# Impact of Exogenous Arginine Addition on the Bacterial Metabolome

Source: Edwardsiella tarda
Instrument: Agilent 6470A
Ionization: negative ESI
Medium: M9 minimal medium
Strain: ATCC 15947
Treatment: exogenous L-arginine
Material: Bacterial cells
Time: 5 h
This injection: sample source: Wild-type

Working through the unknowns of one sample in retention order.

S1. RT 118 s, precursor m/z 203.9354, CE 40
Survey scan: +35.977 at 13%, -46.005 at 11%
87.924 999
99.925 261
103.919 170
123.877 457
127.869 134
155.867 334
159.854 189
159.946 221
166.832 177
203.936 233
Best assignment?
Likely inorganic or metal-containing ion. Estimated probability 0.80.

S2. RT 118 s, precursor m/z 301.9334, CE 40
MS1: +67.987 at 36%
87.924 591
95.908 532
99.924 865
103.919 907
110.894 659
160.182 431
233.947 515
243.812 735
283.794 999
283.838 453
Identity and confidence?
Likely inorganic or metal-containing ion. Estimated probability 0.65.

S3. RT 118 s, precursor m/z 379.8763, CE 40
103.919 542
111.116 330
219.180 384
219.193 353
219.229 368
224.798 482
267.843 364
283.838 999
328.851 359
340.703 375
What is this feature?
Likely inorganic or metal-containing ion. Estimated probability 0.65. The spectrum may be mixed.

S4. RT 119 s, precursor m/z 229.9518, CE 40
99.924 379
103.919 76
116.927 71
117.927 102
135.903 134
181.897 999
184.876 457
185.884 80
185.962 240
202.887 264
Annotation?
Likely inorganic or metal-containing ion. Estimated probability 0.80. The spectrum may be mixed.

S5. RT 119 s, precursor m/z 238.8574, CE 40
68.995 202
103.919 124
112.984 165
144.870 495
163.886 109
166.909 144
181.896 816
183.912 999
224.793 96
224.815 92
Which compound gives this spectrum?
Likely inorganic or metal-containing ion. Estimated probability 0.80. The spectrum may be mixed.

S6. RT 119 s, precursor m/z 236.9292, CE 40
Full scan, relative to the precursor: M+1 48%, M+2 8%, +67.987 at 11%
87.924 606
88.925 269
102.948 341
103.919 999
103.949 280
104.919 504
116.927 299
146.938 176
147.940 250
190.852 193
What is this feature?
Likely inorganic or metal-containing ion. Estimated probability 0.80.

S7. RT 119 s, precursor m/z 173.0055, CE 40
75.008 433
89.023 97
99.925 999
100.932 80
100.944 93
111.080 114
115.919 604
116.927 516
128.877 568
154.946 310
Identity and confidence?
Likely inorganic or metal-containing ion. Estimated probability 0.80. The spectrum may be mixed.

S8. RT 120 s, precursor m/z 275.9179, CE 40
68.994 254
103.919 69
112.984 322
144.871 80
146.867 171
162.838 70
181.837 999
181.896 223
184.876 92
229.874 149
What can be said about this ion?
Likely inorganic or metal-containing ion. Estimated probability 0.80. The spectrum may be mixed.

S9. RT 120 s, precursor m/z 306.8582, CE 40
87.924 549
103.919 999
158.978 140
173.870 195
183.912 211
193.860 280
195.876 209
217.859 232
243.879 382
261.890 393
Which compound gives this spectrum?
Likely inorganic or metal-containing ion. Estimated probability 0.65.

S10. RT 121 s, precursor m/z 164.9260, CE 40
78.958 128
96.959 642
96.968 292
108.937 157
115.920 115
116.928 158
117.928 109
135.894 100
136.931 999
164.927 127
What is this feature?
Likely inorganic or metal-containing ion. Estimated probability 0.80. The spectrum may be mixed.

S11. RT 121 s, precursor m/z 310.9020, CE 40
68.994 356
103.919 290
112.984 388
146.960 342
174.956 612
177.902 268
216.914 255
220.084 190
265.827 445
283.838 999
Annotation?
Likely inorganic or metal-containing ion. Estimated probability 0.65. The spectrum may be mixed.

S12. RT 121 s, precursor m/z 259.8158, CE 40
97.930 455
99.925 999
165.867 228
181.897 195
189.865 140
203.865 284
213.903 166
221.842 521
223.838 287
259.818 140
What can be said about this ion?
Likely inorganic or metal-containing ion. Estimated probability 0.80. The spectrum may be mixed.

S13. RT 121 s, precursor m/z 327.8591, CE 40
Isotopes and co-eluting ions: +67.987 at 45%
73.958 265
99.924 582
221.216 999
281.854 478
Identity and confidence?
Likely inorganic or metal-containing ion. Estimated probability 0.65.

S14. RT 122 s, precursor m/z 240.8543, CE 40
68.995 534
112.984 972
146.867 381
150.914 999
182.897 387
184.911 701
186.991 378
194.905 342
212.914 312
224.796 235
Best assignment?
Likely inorganic or metal-containing ion. Estimated probability 0.65. The spectrum may be mixed.

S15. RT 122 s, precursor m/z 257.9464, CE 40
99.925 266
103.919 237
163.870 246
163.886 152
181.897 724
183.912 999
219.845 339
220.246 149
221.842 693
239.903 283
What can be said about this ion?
Likely inorganic or metal-containing ion. Estimated probability 0.80. The spectrum may be mixed.

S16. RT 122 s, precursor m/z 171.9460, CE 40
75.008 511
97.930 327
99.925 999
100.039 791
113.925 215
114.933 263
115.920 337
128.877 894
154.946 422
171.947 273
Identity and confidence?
Likely inorganic or metal-containing ion. Estimated probability 0.80. The spectrum may be mixed.

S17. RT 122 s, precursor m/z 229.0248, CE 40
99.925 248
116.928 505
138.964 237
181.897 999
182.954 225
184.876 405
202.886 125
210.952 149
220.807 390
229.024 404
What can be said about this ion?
Likely inorganic or metal-containing ion. Estimated probability 0.80. The spectrum may be mixed.

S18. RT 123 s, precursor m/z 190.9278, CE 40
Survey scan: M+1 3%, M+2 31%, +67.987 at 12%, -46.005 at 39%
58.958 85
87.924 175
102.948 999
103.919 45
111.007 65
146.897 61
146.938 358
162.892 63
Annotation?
Likely inorganic or metal-containing ion. Estimated probability 0.80.

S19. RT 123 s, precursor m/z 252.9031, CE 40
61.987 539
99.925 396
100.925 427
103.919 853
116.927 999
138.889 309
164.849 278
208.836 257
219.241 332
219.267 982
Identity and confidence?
Likely inorganic or metal-containing ion. Estimated probability 0.80. The spectrum may be mixed.

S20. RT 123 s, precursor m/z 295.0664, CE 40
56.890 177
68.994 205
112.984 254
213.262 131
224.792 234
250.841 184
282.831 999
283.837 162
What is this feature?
Likely inorganic or metal-containing ion. This scan alone may not settle the call. Estimated probability 0.78. The spectrum may be mixed.

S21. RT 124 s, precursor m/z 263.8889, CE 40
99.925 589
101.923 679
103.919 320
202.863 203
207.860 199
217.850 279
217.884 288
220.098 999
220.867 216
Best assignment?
Likely inorganic or metal-containing ion. Estimated probability 0.80. The spectrum may be mixed.

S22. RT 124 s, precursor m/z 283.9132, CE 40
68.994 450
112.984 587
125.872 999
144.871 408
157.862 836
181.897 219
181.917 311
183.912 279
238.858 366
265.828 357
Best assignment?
Likely inorganic or metal-containing ion. Estimated probability 0.80. The spectrum may be mixed.

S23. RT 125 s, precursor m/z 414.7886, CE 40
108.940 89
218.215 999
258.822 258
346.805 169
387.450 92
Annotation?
Likely inorganic or metal-containing ion. This scan alone may not settle the call. Estimated probability 0.78.

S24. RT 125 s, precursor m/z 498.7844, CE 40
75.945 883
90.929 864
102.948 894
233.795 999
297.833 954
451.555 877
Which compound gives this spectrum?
Likely inorganic or metal-containing ion. Estimated probability 0.65.

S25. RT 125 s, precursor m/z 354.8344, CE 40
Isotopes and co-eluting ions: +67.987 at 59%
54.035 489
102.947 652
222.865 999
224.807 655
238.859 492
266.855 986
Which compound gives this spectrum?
Likely inorganic or metal-containing ion. Estimated probability 0.65.

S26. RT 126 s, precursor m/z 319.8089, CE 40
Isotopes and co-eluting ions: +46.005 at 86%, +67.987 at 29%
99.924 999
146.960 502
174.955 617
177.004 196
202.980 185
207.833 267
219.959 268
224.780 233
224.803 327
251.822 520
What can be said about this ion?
Likely inorganic or metal-containing ion. Estimated probability 0.80.

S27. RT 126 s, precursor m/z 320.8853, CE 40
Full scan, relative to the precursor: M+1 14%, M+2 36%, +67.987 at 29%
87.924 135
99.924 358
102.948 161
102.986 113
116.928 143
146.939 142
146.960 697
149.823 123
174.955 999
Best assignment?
Likely inorganic or metal-containing ion. Estimated probability 0.80.

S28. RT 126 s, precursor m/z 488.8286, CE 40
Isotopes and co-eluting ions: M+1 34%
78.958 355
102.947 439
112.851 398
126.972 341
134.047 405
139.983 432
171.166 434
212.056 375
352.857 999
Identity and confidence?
Likely inorganic or metal-containing ion. Estimated probability 0.65.

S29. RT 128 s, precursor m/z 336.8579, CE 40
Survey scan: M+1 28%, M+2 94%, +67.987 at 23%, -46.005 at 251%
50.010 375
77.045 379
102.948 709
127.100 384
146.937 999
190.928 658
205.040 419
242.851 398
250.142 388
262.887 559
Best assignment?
Likely inorganic or metal-containing ion. This scan alone may not settle the call. Estimated probability 0.78.

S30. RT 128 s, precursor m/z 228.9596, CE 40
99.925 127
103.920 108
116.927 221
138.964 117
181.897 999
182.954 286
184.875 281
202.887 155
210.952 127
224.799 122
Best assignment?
Likely inorganic or metal-containing ion. Estimated probability 0.80. The spectrum may be mixed.
